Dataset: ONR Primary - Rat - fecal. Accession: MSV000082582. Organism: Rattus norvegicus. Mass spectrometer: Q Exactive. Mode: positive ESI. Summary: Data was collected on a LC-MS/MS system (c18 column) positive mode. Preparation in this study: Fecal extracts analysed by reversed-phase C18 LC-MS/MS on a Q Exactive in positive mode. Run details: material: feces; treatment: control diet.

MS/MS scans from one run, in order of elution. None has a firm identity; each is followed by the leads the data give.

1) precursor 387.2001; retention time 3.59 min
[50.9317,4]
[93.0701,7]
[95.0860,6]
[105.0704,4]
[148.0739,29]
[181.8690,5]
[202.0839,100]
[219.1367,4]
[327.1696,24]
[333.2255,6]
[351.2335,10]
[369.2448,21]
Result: By mass alone: 95.0860 C7H11+, 93.0701 C7H9+.

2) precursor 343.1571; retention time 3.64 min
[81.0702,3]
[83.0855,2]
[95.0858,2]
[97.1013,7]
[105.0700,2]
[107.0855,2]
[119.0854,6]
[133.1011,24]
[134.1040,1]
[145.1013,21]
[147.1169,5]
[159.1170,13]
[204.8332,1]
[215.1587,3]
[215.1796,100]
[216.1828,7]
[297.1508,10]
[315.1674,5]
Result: Likely formula C17H26O5S ([M+H]+, ion C17H27O5S+). Another ion of the same compound would help confirm this.
Annotated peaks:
- m/z 215.1796 C16H23+
- m/z 159.1170 C12H15+
- m/z 147.1169 C11H15+
- m/z 145.1013 C11H13+
- m/z 133.1011 C10H13+
- m/z 119.0854 C9H11+
- m/z 97.1013 C7H13+

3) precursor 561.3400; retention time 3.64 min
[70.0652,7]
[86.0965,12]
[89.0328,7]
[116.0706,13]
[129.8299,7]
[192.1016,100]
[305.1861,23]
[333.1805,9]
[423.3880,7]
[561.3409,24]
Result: By mass alone: 116.0706 C5H10NO2+, 86.0965 C5H12N+, 70.0652 C4H8N+.

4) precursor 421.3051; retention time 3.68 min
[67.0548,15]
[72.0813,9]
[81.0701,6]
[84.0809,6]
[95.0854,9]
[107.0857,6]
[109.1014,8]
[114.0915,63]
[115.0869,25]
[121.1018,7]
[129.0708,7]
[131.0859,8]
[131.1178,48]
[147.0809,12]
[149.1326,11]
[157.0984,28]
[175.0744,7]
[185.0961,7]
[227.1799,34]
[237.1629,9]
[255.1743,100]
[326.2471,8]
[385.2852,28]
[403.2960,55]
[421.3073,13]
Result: Precursor loses H2O to 403.2960, 2 H2O to 385.2852. Candidate ion formulas, none certain: C24H41N2O4+ (77% of fragment height). The first would be C24H40N2O4 as [M+H]+. Under C24H41N2O4+: fragments: 403.2960 C24H39N2O3+, 385.2852 C24H37N2O2+, 326.2471 C22H32NO+, 227.1799 C17H23+, 185.0961 C13H13O+, 149.1326 C11H17+, 147.0809 C10H11O+, 131.1178 C6H15N2O+, 131.0859 C10H11+, 129.0708 C10H9+, 121.1018 C9H13+, 115.0869 C5H11N2O+, 114.0915 C6H12NO+, 109.1014 C8H13+, 107.0857 C8H11+, 95.0854 C7H11+, 84.0809 C5H10N+, 81.0701 C6H9+, 72.0813 C4H10N+, 67.0548 C5H7+.

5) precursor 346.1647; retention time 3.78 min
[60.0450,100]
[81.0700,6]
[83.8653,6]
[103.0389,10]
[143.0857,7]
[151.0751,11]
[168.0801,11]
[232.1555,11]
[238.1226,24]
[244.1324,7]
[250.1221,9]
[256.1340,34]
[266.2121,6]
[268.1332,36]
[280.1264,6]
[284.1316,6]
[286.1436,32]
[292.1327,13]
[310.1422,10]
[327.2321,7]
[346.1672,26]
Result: Best ion formula, uncertain: C19H24NO5+.
Annotated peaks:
- m/z 346.1672 C19H24NO5+ (precursor)
- m/z 292.1327 C19H18NO2+ (3 H2O lost)
- m/z 286.1436 C17H20NO3+ (C2H4O2 lost)
- m/z 268.1332 C17H18NO2+ (C2H6O3 lost)
- m/z 256.1340 C16H18NO2+ (C3H6O3 lost)
- m/z 250.1221 C17H16NO+ (C2H8O4 lost)
- m/z 244.1324 C15H18NO2+
- m/z 238.1226 C16H16NO+
- m/z 168.0801 C12H10N+
- m/z 151.0751 C9H11O2+
- m/z 143.0857 C11H11+
- m/z 103.0389 C4H7O3+
- m/z 81.0700 C6H9+
- m/z 60.0450 C2H6NO+

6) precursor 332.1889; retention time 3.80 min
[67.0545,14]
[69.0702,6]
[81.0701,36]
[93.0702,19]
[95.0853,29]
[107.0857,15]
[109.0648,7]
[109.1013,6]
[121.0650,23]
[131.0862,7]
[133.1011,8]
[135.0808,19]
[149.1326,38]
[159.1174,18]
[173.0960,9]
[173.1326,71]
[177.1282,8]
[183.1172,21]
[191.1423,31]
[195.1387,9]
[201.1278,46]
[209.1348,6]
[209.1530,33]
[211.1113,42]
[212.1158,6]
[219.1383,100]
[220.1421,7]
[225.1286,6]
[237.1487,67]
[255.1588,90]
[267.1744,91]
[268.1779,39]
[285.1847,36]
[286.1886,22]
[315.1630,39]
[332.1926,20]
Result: Best ion formula, uncertain: C16H30NO4S+. A better scan would help confirm this.
Annotated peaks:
- m/z 332.1926 C16H30NO4S+ (precursor)
- m/z 315.1630 C16H27O4S+ (NH3 lost)
- m/z 255.1588 C14H23O4+ (C2H7NS lost)
- m/z 237.1487 C14H21O3+ (C2H9NOS lost)
- m/z 219.1383 C14H19O2+
- m/z 209.1530 C13H21O2+
- m/z 201.1278 C14H17O+
- m/z 195.1387 C12H19O2+
- m/z 191.1423 C13H19O+
- m/z 183.1172 C14H15+
- m/z 177.1282 C12H17O+
- m/z 173.1326 C13H17+
- m/z 173.0960 C12H13O+
- m/z 159.1174 C12H15+
- m/z 149.1326 C11H17+
- m/z 135.0808 C9H11O+
- m/z 133.1011 C10H13+
- m/z 131.0862 C10H11+
- m/z 121.0650 C8H9O+
- m/z 109.1013 C8H13+
- m/z 109.0648 C7H9O+
- m/z 107.0857 C8H11+
- m/z 95.0853 C7H11+
- m/z 93.0702 C7H9+
- m/z 81.0701 C6H9+
- m/z 69.0702 C5H9+
- m/z 67.0545 C5H7+

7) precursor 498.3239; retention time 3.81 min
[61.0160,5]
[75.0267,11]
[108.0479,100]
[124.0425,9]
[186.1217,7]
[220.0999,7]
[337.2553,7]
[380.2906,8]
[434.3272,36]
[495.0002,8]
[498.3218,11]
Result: Likely formula C27H47NO5S ([M+H]+, ion C27H48NO5S+). Likely class: Steroids and steroid derivatives. A better scan would help confirm this.
Possible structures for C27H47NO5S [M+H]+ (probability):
- CC(CCC(=O)NCCS(C)=O)C1CCC2C3C(O)CC4CC(O)CCC4(C)C3CC(O)C12C: 0.15
- CC(CCC(=O)NCCS(C)=O)C1CCC2C3C(O)C(O)C4CC(O)CCC4(C)C3CCC12C (in silico): 0.09
- none of these: 0.76
Annotated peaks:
- m/z 498.3218 C27H48NO5S+ (precursor)
- m/z 434.3272 C26H44NO4+ (CH4OS lost)
- m/z 337.2553 C21H37OS+
- m/z 220.0999 C9H18NO3S+
- m/z 124.0425 C3H10NO2S+
- m/z 108.0479 C3H10NOS+
- m/z 75.0267 C3H7S+

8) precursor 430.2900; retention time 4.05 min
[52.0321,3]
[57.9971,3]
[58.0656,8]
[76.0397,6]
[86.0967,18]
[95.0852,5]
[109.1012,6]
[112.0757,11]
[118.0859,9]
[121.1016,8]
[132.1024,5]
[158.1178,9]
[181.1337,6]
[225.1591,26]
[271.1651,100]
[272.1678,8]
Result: By mass alone: 158.1178 C8H16NO2+, 132.1024 C6H14NO2+, 121.1016 C9H13+, 118.0859 C5H12NO2+, 112.0757 C6H10NO+, 109.1012 C8H13+, 95.0852 C7H11+, 86.0967 C5H12N+, 76.0397 C2H6NO2+, 58.0656 C3H8N+. Candidate ion formulas, none certain: C21H40N3O6+ (88% of fragment height).

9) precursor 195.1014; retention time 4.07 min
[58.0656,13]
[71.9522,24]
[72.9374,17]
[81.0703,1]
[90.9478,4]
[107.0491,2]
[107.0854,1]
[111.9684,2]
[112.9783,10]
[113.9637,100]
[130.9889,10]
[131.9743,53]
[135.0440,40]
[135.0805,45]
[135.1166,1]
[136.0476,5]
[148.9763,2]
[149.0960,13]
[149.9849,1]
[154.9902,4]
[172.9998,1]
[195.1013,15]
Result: Best ion formula, uncertain: C11H15O3+. Some main peaks are unassigned, so the spectrum may be mixed.

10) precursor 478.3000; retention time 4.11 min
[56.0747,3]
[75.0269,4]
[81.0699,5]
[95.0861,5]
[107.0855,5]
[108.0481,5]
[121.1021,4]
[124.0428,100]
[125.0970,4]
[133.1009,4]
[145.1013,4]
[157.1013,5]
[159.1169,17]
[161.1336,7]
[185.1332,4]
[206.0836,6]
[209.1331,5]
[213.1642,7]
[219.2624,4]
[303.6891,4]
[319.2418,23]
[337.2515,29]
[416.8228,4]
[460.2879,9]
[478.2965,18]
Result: Best ion formula, uncertain: C27H44NO4S+. A better scan would help confirm this.
Annotated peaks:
- m/z 478.2965 C27H44NO4S+ (precursor)
- m/z 460.2879 C27H42NO3S+ (H2O lost)
- m/z 337.2515 C24H33O+
- m/z 319.2418 C24H31+
- m/z 213.1642 C16H21+
- m/z 209.1331 C16H17+
- m/z 185.1332 C14H17+
- m/z 161.1336 C12H17+
- m/z 159.1169 C12H15+
- m/z 157.1013 C12H13+
- m/z 133.1009 C10H13+
- m/z 125.0970 C8H13O+
- m/z 124.0428 C3H10NO2S+
- m/z 121.1021 C9H13+
- m/z 108.0481 C3H10NOS+
- m/z 107.0855 C8H11+
- m/z 95.0861 C7H11+
- m/z 81.0699 C6H9+

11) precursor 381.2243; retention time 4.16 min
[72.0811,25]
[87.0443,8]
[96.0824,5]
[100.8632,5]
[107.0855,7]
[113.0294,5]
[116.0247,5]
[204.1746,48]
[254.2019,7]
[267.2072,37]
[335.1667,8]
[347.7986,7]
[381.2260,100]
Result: By mass alone: 107.0855 C8H11+, 87.0443 C4H7O2+, 72.0811 C4H10N+.

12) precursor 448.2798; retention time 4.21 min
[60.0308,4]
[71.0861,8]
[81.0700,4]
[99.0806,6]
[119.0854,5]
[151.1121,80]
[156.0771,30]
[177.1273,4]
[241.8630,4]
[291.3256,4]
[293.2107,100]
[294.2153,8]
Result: Candidate ion formulas, none certain: C24H38N3O5+ (87% of fragment height). The first would be C24H37N3O5 as [M+H]+. Under C24H38N3O5+: main product ions: 293.2107 C18H29O3+, 156.0771 C6H10N3O2+, 151.1121 C10H15O+, 119.0854 C9H11+, 99.0806 C6H11O+, 71.0861 C5H11+.

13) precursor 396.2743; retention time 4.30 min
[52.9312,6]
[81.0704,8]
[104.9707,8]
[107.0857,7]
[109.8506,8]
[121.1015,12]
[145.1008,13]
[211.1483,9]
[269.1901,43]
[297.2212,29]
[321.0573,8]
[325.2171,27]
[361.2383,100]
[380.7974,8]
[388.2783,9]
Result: Best ion formula, uncertain: C22H38NO5+.
Annotated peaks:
- m/z 361.2383 C22H33O4+ (H2O + NH3 lost)
- m/z 325.2171 C22H29O2+ (H9NO3 lost)
- m/z 297.2212 C21H29O+ (CH9NO4 lost)
- m/z 269.1901 C19H25O+
- m/z 211.1483 C16H19+
- m/z 145.1008 C11H13+
- m/z 121.1015 C9H13+
- m/z 107.0857 C8H11+
- m/z 81.0704 C6H9+

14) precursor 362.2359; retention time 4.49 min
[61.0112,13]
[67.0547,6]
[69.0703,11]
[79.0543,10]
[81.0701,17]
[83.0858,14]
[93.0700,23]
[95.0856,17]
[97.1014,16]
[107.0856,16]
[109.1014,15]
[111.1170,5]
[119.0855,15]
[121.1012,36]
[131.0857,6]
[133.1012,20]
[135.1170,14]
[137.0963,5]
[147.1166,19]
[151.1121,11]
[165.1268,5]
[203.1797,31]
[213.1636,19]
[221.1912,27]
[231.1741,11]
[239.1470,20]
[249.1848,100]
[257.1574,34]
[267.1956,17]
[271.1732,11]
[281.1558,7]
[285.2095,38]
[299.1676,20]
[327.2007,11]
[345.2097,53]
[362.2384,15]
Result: Best ion formula, uncertain: C18H36NO4S+.
Annotated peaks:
- m/z 362.2384 C18H36NO4S+ (precursor)
- m/z 345.2097 C18H33O4S+ (NH3 lost)
- m/z 327.2007 C18H31O3S+ (H2O + NH3 lost)
- m/z 299.1676 C16H27O3S+ (C2H9NO lost)
- m/z 271.1732 C15H27O2S+ (C3H9NO2 lost)
- m/z 267.1956 C16H27O3+ (C2H9NOS lost)
- m/z 257.1574 C14H25O2S+
- m/z 249.1848 C16H25O2+
- m/z 231.1741 C16H23O+
- m/z 221.1912 C15H25O+
- m/z 213.1636 C16H21+
- m/z 203.1797 C15H23+
- m/z 165.1268 C11H17O+
- m/z 151.1121 C10H15O+
- m/z 147.1166 C11H15+
- m/z 137.0963 C9H13O+
- m/z 135.1170 C10H15+
- m/z 133.1012 C10H13+
- m/z 131.0857 C10H11+
- m/z 121.1012 C9H13+
- m/z 119.0855 C9H11+
- m/z 111.1170 C8H15+
- m/z 109.1014 C8H13+
- m/z 107.0856 C8H11+
- m/z 97.1014 C7H13+
- m/z 95.0856 C7H11+
- m/z 93.0700 C7H9+
- m/z 83.0858 C6H11+
- m/z 81.0701 C6H9+
- m/z 79.0543 C6H7+
- m/z 69.0703 C5H9+
- m/z 67.0547 C5H7+
- m/z 61.0112 C2H5S+

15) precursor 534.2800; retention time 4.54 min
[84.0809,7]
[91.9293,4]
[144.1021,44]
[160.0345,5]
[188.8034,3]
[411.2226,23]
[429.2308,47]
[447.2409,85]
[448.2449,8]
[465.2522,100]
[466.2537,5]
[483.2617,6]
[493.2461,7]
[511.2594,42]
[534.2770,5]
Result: By mass alone: 144.1021 C7H14NO2+, 84.0809 C5H10N+.
